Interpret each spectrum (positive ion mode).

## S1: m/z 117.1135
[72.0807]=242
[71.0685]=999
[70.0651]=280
Ion C4H13N4+, likely [M+H]+ of C4H12N4; structure open. Much of the strong signal is not assigned to this ion. tR 3.3 min.

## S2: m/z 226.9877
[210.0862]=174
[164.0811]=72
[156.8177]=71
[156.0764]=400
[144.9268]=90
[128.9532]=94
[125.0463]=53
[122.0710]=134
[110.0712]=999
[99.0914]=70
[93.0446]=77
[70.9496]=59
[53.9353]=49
Unassigned. tR 7.0 min.

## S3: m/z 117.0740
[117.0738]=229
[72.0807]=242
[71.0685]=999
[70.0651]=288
Mass differences fit CH2O2 to 71.0685. tR 3.1 min.

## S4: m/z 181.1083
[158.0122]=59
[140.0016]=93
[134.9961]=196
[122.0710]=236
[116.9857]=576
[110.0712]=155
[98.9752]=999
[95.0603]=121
Small ions: 122.0710 C6H8N3+, 110.0712 C5H8N3+, 95.0603 C5H7N2+. Commonly read as 110.0712 (histidine immonium), though other structures fit. tR 7.3 min.

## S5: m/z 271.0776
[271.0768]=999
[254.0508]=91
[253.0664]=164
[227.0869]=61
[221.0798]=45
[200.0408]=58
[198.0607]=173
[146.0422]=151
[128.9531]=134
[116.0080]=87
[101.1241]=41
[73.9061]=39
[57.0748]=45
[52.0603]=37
Mass differences fit NH3 to 254.0508, H2O to 253.0664, CO2 to 227.0869. tR 7.1 min.

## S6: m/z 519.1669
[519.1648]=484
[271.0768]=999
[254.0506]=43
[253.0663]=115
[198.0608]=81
Tentative formulas, best first: C25H26F3N4O3S+ (score 0.22, explains 100%). tR 7.3 min.

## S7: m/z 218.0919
[147.0546]=162 "C8H7N2O+ (C3H5NO lost)"
[145.0756]=999 "C9H9N2+ (C2H3NO2 lost)"
[118.0648]=69 "C8H8N+"
[89.0722]=41
Ion C11H12N3O2+, likely [M+H]+ of C11H11N3O2; structure open. tR 2.0 min.

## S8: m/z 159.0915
[159.0911]=685 "C10H11N2+ precursor"
[142.0647]=229 "C10H8N+ (NH3 lost)"
[132.0804]=999 "C9H10N+ (HCN lost)"
[130.0648]=432 "C9H8N+ (CH3N lost)"
[117.0571]=397 "C8H7N+•"
[115.0540]=322 "C9H7+ (CH4N2 lost)"
[105.0695]=51 "C8H9+ (C2H2N2 lost)"
Ion C10H11N2+, likely [M+H]+ of C10H10N2; structure open. tR 1.8 min.
Candidates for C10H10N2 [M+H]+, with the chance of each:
1,2,3,4-tetrahydropyrrolo[2,3-b]indole, c1ccc2c3c([nH]c2c1)NCC3: 0.15
other: 0.85

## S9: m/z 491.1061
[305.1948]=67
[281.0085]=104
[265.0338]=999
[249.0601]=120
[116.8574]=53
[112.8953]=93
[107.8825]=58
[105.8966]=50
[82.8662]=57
Tentative formulas, best first: C23H20N2NaO9+ (score 0.25, explains 53%). tR 1.9 min.

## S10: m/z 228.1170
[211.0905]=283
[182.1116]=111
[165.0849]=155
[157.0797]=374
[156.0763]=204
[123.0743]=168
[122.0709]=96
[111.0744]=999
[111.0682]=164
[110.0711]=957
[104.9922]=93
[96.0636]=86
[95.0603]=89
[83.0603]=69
The ion is C9H15N4O3+. The selected precursor is its M+1 isotope peak. tR 7.3 min.

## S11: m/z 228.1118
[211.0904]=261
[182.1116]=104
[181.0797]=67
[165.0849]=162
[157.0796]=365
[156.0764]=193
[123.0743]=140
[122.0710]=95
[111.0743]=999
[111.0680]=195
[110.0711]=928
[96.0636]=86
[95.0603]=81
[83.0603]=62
Small ions: 122.0710 C6H8N3+, 110.0711 C5H8N3+, 95.0603 C5H7N2+, 83.0603 C4H7N2+. Commonly read as 110.0711 (histidine immonium), though other structures fit. tR 7.3 min.

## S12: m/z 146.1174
[146.1170]=237 "C7H16NO2+ precursor"
[128.0491]=106
[127.0829]=60
[118.0647]=178
[104.9920]=241
[91.9738]=56
[91.0540]=169
[86.0963]=999 "C5H12N+ (C2H4O2 lost)"
The ion is C7H16NO2+. This scan alone may not settle the call. tR 2.1 min.

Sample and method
MS platform: Thermo Fusion
Method: positive ion mode
Material: metabolite standards
Run type: standard
Dataset: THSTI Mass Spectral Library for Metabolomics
Keywords: metabolomics, standards
